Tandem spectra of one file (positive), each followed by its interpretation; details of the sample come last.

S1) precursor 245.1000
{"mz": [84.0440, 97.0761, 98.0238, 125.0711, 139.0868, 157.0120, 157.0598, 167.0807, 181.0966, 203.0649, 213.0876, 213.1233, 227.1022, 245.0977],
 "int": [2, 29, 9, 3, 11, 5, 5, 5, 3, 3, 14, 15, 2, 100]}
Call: By mass alone: 98.0238 C4H4NO2+, 97.0761 C5H9N2+, 84.0440 C4H6NO+. No confident formula. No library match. RT = 67 s

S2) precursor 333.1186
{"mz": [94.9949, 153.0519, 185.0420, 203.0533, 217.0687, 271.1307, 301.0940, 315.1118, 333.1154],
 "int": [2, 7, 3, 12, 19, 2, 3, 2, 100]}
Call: Tentative composition C12H22NaO9+. RT = 67 s.
Assigned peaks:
  153.0519 = C6H10NaO3+
  185.0420 = C6H10NaO5+
  203.0533 = C6H12NaO6+
  217.0687 = C7H14NaO6+
  333.1154 = C12H22NaO9+ precursor

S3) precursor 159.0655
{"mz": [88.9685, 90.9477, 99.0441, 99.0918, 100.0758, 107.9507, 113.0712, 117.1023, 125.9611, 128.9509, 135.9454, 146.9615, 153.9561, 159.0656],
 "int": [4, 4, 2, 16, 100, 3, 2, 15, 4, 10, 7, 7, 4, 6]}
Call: C7H11O4+; most likely C7H10O4 as [M+H]+. No structure assigned. Some main peaks are unassigned, so the spectrum may be mixed. RT = 68 s

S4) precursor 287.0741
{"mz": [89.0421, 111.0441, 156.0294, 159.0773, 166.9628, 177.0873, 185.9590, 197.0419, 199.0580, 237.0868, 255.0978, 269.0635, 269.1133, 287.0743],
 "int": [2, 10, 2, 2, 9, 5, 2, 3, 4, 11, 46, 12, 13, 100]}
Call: C10H16NaO8+; most likely C10H16O8 as [M+Na]+. No structure assigned. RT = 70 s

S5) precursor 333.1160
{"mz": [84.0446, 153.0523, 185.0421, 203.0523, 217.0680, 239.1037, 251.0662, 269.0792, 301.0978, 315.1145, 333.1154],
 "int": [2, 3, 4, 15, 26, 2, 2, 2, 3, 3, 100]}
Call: Tentative composition C12H22NaO9+. RT = 70 s.
Assigned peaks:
  153.0523 = C6H10NaO3+
  185.0421 = C6H10NaO5+
  203.0523 = C6H12NaO6+
  217.0680 = C7H14NaO6+
  333.1154 = C12H22NaO9+ precursor

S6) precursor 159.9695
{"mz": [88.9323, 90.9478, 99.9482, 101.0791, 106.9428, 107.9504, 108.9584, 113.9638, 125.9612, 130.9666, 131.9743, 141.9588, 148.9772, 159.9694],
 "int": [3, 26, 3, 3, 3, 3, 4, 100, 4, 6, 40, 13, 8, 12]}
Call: Likely inorganic or metal-containing ion. RT = 72 s

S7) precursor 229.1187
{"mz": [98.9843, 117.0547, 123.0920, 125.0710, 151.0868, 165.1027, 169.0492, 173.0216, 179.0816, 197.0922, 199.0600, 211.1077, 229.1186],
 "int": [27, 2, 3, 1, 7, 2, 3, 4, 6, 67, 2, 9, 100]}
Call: C10H17N2O4+; most likely C10H16N2O4 as [M+H]+. No structure assigned. RT = 73 s.
Assigned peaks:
  123.0920 = C7H11N2+
  151.0868 = C8H11N2O+
  169.0492 = C8H9O4+
  179.0816 = C9H11N2O2+
  197.0922 = C9H13N2O3+
  211.1077 = C10H15N2O3+
  229.1186 = C10H17N2O4+ precursor

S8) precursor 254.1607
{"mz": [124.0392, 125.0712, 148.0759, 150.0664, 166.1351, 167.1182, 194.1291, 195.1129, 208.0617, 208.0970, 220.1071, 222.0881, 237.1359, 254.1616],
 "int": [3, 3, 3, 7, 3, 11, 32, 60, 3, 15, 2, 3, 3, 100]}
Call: Tentatively Verpacamide A, NC(N)=NCCCC1NC(=O)C2CCCN2C1=O or a related isomer (C11H19N5O2, [M+H]+). RT = 76 s.
Assigned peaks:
  124.0392 = C6H6NO2+
  125.0712 = C6H9N2O+
  148.0759 = C9H10NO+
  150.0664 = C7H8N3O+
  167.1182 = C9H15N2O+
  194.1291 = C10H16N3O+
  195.1129 = C10H15N2O2+
  237.1359 = C11H17N4O2+
  254.1616 = C11H20N5O2+ precursor
Chance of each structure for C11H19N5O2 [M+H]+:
  Verpacamide A, NC(N)=NCCCC1NC(=O)C2CCCN2C1=O: 57%
  none of these: 43%

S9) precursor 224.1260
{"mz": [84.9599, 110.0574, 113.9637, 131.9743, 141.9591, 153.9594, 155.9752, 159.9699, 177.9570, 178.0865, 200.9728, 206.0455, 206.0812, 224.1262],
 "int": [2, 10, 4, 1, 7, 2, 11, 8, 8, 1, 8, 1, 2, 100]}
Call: Composition C10H19NNaO3+; not identified further. This ion alone may not settle the call. RT = 77 s

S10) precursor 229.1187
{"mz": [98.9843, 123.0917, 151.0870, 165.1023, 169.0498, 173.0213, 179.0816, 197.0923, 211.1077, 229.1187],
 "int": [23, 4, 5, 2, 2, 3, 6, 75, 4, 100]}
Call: C10H17N2O4+; most likely C10H16N2O4 as [M+H]+. No structure assigned. RT = 78 s.
Assigned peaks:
  123.0917 = C7H11N2+
  151.0870 = C8H11N2O+
  179.0816 = C9H11N2O2+
  197.0923 = C9H13N2O3+
  211.1077 = C10H15N2O3+
  229.1187 = C10H17N2O4+ precursor

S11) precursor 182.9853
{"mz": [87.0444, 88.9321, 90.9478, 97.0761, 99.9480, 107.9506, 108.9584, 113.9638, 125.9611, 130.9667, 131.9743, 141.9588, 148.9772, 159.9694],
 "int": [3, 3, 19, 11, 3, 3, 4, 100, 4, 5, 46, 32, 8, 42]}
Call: Likely inorganic or metal-containing ion. RT = 79 s

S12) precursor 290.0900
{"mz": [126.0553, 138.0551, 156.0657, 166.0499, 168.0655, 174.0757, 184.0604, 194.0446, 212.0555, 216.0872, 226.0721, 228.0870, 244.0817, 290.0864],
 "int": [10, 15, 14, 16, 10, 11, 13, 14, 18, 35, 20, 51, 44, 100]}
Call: By mass alone: 126.0553 C6H8NO2+. No confident formula. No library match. RT = 80 s

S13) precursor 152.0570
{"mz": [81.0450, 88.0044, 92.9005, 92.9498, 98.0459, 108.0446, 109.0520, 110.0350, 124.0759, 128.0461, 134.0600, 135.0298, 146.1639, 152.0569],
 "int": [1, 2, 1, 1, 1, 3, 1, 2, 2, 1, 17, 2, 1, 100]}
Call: Composition C5H6N5O+; not identified further. RT = 81 s

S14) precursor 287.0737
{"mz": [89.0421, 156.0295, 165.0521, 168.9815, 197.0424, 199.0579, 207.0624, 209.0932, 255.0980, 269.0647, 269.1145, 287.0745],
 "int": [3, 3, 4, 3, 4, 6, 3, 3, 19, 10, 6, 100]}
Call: C10H16NaO8+; most likely C10H16O8 as [M+Na]+. No structure assigned. RT = 82 s

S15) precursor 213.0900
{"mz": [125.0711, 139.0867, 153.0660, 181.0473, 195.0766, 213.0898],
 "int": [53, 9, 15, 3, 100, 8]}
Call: Tentative composition C9H13N2O4+. RT = 83 s.
Assigned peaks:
  125.0711 = C6H9N2O+
  139.0867 = C7H11N2O+
  153.0660 = C7H9N2O2+
  195.0766 = C9H11N2O3+

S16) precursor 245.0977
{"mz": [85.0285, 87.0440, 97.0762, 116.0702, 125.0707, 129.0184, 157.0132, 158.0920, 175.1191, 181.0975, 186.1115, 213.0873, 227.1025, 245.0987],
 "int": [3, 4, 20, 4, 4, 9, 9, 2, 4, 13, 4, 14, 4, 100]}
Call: By mass alone: 87.0440 C4H7O2+. No confident formula. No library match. RT = 84 s

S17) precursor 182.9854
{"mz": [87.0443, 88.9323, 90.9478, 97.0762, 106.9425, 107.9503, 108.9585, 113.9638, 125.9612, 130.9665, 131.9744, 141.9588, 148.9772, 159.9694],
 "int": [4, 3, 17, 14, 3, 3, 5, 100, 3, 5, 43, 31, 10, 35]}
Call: Likely inorganic or metal-containing ion. RT = 84 s

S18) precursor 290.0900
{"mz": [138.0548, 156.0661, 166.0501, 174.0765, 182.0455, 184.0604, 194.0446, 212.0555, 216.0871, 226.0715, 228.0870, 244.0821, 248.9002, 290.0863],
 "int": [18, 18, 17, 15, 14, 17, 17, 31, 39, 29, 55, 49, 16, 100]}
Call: By mass alone: 156.0661 C7H10NO3+. No confident formula. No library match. RT = 86 s

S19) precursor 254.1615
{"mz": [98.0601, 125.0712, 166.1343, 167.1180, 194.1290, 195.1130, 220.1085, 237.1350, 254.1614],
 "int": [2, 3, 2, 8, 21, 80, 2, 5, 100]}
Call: Tentatively Verpacamide A, NC(N)=NCCCC1NC(=O)C2CCCN2C1=O or a related isomer (C11H19N5O2, [M+H]+). Class: Carboxylic acids and derivatives. RT = 87 s.
Assigned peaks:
  167.1180 = C9H15N2O+
  194.1290 = C10H16N3O+
  195.1130 = C10H15N2O2+
  237.1350 = C11H17N4O2+
  254.1614 = C11H20N5O2+ precursor
Chance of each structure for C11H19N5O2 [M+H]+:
  Verpacamide A, NC(N)=NCCCC1NC(=O)C2CCCN2C1=O: 60%
  none of these: 40%

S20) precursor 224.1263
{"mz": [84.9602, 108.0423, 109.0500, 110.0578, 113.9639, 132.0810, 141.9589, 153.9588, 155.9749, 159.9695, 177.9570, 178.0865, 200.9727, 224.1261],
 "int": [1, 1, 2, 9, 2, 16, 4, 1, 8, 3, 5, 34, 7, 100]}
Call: Tentative composition C10H19NNaO3+. RT = 89 s

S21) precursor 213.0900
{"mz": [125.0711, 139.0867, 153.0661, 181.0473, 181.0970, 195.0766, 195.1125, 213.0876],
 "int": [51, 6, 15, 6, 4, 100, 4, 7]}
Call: Tentative composition C9H13N2O4+. RT = 89 s.
Assigned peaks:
  125.0711 = C6H9N2O+
  139.0867 = C7H11N2O+
  153.0661 = C7H9N2O2+
  195.0766 = C9H11N2O3+
  213.0876 = C9H13N2O4+ precursor

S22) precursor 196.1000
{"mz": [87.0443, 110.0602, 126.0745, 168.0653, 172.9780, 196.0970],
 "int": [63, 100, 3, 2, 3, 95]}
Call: C10H14NO3+; most likely C10H13NO3 as [M+H]+. No structure assigned. RT = 89 s.
Assigned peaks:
  87.0443 = C4H7O2+
  110.0602 = C6H8NO+
  196.0970 = C10H14NO3+ precursor

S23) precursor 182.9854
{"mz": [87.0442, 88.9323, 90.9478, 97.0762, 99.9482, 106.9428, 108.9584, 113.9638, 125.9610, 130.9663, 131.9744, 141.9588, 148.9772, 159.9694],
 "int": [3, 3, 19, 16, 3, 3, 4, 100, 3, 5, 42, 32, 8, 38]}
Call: Likely inorganic or metal-containing ion. RT = 90 s

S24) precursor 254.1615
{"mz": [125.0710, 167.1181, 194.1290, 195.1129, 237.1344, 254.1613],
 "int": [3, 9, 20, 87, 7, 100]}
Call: Tentatively Verpacamide A, NC(N)=NCCCC1NC(=O)C2CCCN2C1=O or a related isomer (C11H19N5O2, [M+H]+). Class: Carboxylic acids and derivatives. RT = 92 s.
Assigned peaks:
  167.1181 = C9H15N2O+
  194.1290 = C10H16N3O+
  195.1129 = C10H15N2O2+
  237.1344 = C11H17N4O2+
  254.1613 = C11H20N5O2+ precursor
Chance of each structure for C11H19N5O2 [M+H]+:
  Verpacamide A, NC(N)=NCCCC1NC(=O)C2CCCN2C1=O: 60%
  none of these: 40%

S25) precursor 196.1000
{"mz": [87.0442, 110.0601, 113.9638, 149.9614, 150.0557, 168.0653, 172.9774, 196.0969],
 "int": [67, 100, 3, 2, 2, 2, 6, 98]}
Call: C10H14NO3+; most likely C10H13NO3 as [M+H]+. No structure assigned. RT = 95 s.
Assigned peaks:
  87.0442 = C4H7O2+
  110.0601 = C6H8NO+
  196.0969 = C10H14NO3+ precursor

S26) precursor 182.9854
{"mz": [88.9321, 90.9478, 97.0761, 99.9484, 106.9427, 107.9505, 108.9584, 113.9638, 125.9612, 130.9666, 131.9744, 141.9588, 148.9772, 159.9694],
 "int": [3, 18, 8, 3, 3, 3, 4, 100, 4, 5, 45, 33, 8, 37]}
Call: Likely inorganic or metal-containing ion. RT = 96 s

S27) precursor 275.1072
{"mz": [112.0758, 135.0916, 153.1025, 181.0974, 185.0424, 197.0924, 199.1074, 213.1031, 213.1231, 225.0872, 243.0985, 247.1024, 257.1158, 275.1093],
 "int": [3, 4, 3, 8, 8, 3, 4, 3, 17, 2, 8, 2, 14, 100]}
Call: By mass alone: 135.0916 C8H11N2+. No confident formula. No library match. RT = 97 s

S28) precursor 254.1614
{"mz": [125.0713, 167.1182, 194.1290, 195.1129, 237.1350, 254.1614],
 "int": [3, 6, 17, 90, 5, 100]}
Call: Tentatively Verpacamide A, NC(N)=NCCCC1NC(=O)C2CCCN2C1=O or a related isomer (C11H19N5O2, [M+H]+). Class: Carboxylic acids and derivatives. RT = 98 s.
Assigned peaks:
  167.1182 = C9H15N2O+
  194.1290 = C10H16N3O+
  195.1129 = C10H15N2O2+
  237.1350 = C11H17N4O2+
  254.1614 = C11H20N5O2+ precursor
Chance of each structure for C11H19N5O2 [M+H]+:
  Verpacamide A, NC(N)=NCCCC1NC(=O)C2CCCN2C1=O: 60%
  none of these: 40%

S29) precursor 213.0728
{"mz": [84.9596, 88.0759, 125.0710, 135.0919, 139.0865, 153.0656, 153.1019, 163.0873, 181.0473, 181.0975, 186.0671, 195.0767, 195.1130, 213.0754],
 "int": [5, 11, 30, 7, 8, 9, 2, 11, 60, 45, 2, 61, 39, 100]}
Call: Precursor loses CH4O to 181.0473. No confident formula. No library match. RT = 99 s

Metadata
Organism or sample type: Fusarium culmorum and Serratia plymuthica
MS platform: Q-Exactive
Preparation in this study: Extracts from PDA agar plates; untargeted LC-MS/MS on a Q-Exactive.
Medium: PDA agar
Treatment: co-culture interaction zone
Dataset: Fusarium - Serratia Interaction
Accession: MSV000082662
